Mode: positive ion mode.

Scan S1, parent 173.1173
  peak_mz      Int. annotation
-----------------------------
  85.0249       7.6
  85.1011       8.5 C6H13+ loss of C3H4O3
  87.0440       7.8 C4H7O2+ loss of C5H10O
  89.0218       8.4
  91.0509      11.5
  93.0712      22.4
  95.0852      78.5 C7H11+ loss of C2H6O3
  96.0899      13.2
 109.1016      36.3 C8H13+ loss of CH2O2 + H2O
 110.0660       7.6
 110.1031       7.1
 111.0782      15.6
 113.0970     100.0 C7H13O+ loss of C2H4O2
 114.0991       9.1
 119.0846      27.0 C9H11+ loss of 3 H2O
 127.1080       7.8
 137.0975      69.9
 138.1056      10.0
 151.0726       8.3
 155.1064      99.4 C9H15O2+ loss of H2O
 158.1098       7.1
 173.1159      25.9 C9H17O3+ (precursor)
Assignment: C9H17O3+; most likely C9H16O3 as [M+H]+. No structure assigned. A better scan would help confirm this. Estimated probability 0.77. Eluted at 3.9 min.

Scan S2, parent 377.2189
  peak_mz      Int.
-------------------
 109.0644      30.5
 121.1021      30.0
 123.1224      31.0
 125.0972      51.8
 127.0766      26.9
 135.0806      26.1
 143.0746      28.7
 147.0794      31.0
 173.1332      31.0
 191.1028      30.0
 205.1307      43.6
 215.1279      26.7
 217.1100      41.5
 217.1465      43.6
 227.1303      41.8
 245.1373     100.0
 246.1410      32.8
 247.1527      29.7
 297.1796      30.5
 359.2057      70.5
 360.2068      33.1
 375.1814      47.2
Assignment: Small ions: 173.1332 C13H17+, 121.1021 C9H13+. Eluted at 4.1 min.

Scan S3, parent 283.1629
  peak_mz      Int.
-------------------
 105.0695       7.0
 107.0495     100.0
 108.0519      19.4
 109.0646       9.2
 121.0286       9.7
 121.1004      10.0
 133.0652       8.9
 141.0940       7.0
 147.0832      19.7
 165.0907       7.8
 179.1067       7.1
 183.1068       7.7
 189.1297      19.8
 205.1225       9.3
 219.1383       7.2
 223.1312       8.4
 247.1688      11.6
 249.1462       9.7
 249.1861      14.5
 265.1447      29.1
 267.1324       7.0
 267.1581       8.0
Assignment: Small ions: 121.1004 C9H13+, 105.0695 C8H9+. Eluted at 3.9 min.

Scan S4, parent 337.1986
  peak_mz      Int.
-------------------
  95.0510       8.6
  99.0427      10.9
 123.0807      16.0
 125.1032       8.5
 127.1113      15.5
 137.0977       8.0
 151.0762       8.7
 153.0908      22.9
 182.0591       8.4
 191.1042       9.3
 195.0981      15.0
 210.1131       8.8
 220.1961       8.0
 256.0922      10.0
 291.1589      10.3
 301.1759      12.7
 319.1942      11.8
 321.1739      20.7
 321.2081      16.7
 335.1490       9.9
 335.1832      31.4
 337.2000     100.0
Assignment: Losses from the precursor: 2 H2O to 301.1759. Eluted at 4.0 min.

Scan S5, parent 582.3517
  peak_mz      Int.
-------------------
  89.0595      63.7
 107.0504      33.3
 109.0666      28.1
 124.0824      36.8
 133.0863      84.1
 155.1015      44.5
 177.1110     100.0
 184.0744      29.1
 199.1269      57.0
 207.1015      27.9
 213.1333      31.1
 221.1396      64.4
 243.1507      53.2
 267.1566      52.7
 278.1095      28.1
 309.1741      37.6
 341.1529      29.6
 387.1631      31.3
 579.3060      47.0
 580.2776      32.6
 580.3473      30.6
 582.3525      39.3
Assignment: Small ions: 133.0863 C6H13O3+, 89.0595 C4H9O2+. Commonly read as 133.0863 (polyethylene glycol unit), 89.0595 (polyethylene glycol unit), though other structures fit. Eluted at 3.9 min.

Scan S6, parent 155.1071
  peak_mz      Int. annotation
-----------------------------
  83.0891       4.5
  85.0275       6.2 C4H5O2+ loss of C5H10
  91.0516       5.0
  93.0707      35.2 C7H9+ loss of C2H6O2
  94.0728       6.1
  95.0856      43.5 C7H11+ loss of C2H4O2
  96.0518       4.7
  96.0861       5.1
  99.0421      10.2
 100.0497       8.7
 107.0914       4.7
 108.0868       4.8
 109.1013      50.1 C8H13+ loss of CH2O2
 110.1035       9.9
 113.0584       6.7
 119.0855      17.2 C9H11+ loss of 2 H2O
 124.0625       5.1
 127.1107      11.8 C8H15O+ loss of CO
 137.0954      35.8 C9H13O+ loss of H2O
 137.1338      10.3
 139.0182       4.8
 155.1068     100.0 C9H15O2+ (precursor)
Assignment: C9H15O2+; most likely C9H14O2 as [M+H]+. No structure assigned. Estimated probability 0.88. Eluted at 3.9 min.
Possible structures for C9H14O2 [M+H]+ (probability): 5-pent-1-enyloxolan-2-one, CCCC=CC1CCC(=O)O1: 0.13 | 5-(3-methylbut-1-enyl)oxolan-2-one, CC(C)C=CC1CCC(=O)O1: 0.04 | none of these: 0.83

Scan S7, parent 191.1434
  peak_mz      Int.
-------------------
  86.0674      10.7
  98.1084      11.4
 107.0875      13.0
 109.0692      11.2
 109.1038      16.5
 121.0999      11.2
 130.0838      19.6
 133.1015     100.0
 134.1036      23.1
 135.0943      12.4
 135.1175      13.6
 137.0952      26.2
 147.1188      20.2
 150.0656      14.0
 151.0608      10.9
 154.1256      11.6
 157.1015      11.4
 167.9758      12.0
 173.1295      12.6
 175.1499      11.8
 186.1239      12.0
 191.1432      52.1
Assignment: The ion is C13H19O+. Eluted at 4.0 min.

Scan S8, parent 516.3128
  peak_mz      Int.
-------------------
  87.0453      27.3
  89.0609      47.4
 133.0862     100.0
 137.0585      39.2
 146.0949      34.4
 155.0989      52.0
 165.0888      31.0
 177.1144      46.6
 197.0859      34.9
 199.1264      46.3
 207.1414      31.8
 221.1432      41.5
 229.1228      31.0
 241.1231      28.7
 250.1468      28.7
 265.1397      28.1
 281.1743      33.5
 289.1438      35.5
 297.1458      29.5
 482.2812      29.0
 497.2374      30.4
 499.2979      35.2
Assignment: Small ions: 133.0862 C6H13O3+. Commonly read as 133.0862 (polyethylene glycol unit), though other structures fit. Eluted at 3.8 min.

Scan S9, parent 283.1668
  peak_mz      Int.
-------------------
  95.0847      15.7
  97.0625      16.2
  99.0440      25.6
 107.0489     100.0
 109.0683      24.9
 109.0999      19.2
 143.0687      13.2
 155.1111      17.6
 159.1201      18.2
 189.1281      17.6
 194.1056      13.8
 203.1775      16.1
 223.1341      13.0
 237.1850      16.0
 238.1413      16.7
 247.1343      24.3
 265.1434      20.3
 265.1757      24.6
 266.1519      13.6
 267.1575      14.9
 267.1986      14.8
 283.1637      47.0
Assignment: Tentative composition C17H24NaO2+. A better scan would help confirm this. Much of the strong signal is not assigned to this ion. Eluted at 4.0 min.

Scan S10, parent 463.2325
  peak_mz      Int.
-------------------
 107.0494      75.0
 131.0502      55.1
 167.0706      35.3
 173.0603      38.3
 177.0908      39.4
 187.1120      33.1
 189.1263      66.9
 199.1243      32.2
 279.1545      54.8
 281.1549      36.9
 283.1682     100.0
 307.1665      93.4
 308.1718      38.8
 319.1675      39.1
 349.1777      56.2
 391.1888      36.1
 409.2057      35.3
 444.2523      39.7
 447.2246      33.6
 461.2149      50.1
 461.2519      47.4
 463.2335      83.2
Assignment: Tentatively OCC1OC(OC(CCCCc2ccc(O)cc2)CCc2ccc(O)cc2)C(O)C(O)C1O or a related isomer (C25H34O8, [M+H]+). Eluted at 3.9 min.

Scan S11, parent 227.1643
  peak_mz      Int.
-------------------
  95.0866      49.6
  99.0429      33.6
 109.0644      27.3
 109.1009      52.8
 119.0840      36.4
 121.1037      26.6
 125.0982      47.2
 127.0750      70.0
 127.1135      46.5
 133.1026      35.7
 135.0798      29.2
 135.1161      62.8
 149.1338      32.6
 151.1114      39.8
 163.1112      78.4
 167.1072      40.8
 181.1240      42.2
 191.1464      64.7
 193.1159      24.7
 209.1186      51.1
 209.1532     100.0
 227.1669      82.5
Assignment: C13H23O3+; most likely C13H22O3 as [M+H]+. No structure assigned. Eluted at 4.0 min.

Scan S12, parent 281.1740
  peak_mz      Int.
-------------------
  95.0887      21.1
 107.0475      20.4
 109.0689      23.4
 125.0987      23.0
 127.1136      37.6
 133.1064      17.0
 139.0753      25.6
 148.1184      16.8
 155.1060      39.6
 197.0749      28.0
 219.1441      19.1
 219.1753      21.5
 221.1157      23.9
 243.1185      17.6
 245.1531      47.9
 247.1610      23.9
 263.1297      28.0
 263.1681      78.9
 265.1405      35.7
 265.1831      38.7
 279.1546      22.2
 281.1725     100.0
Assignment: Losses from the precursor: 2 H2O to 245.1531. Eluted at 4.1 min.

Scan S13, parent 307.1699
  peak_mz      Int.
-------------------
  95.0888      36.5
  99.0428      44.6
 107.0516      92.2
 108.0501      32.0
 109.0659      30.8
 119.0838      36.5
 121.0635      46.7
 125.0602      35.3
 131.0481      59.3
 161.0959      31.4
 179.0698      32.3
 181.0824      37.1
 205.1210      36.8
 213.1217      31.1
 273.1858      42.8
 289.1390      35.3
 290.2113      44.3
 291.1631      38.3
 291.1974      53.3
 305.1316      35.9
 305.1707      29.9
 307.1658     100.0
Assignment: Small ions: 125.0602 C7H9O2+, 109.0659 C7H9O+. Eluted at 4.0 min.

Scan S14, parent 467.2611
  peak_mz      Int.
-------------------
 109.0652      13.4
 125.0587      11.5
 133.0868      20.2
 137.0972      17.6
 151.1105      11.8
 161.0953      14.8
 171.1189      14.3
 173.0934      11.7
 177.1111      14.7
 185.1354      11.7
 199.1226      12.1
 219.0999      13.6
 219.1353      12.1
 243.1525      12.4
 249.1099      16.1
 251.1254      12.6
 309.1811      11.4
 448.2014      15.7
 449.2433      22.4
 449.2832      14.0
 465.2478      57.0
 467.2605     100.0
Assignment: Small ions: 133.0868 C6H13O3+, 109.0652 C7H9O+. Commonly read as 133.0868 (polyethylene glycol unit), though other structures fit. Eluted at 4.0 min.

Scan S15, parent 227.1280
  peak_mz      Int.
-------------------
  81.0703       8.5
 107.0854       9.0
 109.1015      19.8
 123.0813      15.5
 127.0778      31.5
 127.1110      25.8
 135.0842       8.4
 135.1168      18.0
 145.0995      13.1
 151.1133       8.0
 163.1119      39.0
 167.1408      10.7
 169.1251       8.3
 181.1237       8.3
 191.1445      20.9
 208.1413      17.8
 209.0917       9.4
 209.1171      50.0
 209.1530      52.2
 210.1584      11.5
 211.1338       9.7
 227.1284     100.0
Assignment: The ion is C12H19O4+. Eluted at 4.0 min.

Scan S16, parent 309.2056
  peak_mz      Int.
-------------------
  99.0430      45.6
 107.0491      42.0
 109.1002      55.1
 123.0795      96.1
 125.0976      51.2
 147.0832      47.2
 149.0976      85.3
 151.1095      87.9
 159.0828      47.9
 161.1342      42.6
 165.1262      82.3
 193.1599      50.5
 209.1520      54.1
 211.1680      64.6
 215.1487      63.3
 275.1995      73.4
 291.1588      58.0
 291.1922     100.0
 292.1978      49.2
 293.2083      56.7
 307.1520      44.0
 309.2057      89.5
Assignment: The ion is C18H29O4+. A better scan would help confirm this. Eluted at 3.8 min.

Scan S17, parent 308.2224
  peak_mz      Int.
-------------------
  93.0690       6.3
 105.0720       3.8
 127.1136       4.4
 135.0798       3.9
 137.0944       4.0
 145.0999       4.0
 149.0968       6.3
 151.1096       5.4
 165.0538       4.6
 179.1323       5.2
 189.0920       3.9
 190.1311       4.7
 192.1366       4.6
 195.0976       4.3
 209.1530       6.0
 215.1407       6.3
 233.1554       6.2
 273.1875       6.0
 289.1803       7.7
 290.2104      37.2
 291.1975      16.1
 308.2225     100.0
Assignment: The ion is C18H30NO3+. A better scan would help confirm this. Eluted at 4.0 min.

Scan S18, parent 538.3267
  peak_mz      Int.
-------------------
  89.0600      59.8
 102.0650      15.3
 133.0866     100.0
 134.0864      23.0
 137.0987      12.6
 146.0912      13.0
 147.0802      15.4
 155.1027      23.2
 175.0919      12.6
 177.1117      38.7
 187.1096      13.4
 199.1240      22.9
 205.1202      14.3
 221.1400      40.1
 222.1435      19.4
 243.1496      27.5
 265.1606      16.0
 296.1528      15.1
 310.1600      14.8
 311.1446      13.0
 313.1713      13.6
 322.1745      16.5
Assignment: Small ions: 133.0866 C6H13O3+, 89.0600 C4H9O2+. Commonly read as 133.0866 (polyethylene glycol unit), 89.0600 (polyethylene glycol unit), though other structures fit. Eluted at 3.8 min.

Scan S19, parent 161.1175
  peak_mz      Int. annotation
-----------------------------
  85.0303       3.8
  97.0989       4.2
  98.0730       4.5
  99.0806     100.0 C6H11O+ loss of C2H6O2
  99.1007       4.6
  99.1192       4.0
 100.0831      11.5
 100.9964       5.0
 101.0903       4.5
 107.0831       3.5
 117.0915       6.1 C6H13O2+ loss of C2H4O
 121.0496       6.0
 123.9672       3.7
 125.0965       3.9
 128.0622       4.7
 135.1059       3.8
 136.0712       5.5
 139.9844       3.9
 142.0181       4.9
 143.1046      19.6
 159.0887       3.9
 161.1190      18.6 C8H17O3+ (precursor)
Assignment: C8H17O3+; most likely C8H16O3 as [M+H]+. No structure assigned. A better scan would help confirm this. Estimated probability 0.77. Eluted at 4.0 min.
Possible structures for C8H16O3 [M+H]+ (probability): 2-hydroxyethyl hexanoate, CCCCCC(=O)OCCO: 0.16 | none of these: 0.84

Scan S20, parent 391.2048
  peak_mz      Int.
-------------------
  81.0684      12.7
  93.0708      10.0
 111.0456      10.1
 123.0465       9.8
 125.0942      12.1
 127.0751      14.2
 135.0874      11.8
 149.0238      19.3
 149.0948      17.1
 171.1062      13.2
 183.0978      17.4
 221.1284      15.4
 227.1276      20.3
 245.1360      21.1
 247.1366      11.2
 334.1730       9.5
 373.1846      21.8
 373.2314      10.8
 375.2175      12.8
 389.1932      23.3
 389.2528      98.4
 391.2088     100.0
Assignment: Small ions: 93.0708 C7H9+. Eluted at 4.1 min.

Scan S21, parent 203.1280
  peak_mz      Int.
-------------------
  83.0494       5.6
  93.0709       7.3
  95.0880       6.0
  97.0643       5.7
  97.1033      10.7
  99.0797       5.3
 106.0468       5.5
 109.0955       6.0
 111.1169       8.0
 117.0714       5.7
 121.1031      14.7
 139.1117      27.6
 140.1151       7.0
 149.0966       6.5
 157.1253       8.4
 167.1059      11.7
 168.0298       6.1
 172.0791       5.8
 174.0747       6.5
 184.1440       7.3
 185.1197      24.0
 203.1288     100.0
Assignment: The ion is C10H19O4+. Eluted at 3.9 min.

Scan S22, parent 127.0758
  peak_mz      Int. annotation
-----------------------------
  81.0720       8.2
  83.0500      58.4 C5H7O+ loss of C2H4O
  95.0452       9.3
  99.0816       6.8
 108.0853       7.5
 109.0278      11.1
 109.0963       6.8
 127.0754     100.0 C7H11O2+ (precursor)
Assignment: C7H11O2+; most likely C7H10O2 as [M+H]+. No structure assigned. A better scan would help confirm this. Estimated probability 0.75. Eluted at 3.9 min.
Possible structures for C7H10O2 [M+H]+ (probability): 1-hydroxy-5-methylhexa-1,4-dien-3-one, CC(C)=CC(=O)C=CO: 0.08 | 4-ethylcyclopentane-1,3-dione, CCC1CC(=O)CC1=O: 0.03 | 2-(2-oxocyclopentyl)acetaldehyde, O=CCC1CCCC1=O: 0.03 | none of these: 0.86

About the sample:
Listed for the study as a whole: Homo sapiens, environmental samples
Acquired on: maXis
Preparation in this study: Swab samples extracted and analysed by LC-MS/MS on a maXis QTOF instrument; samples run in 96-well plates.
Material: house wall surface
Data set: Amazon skin and environmental samples
MassIVE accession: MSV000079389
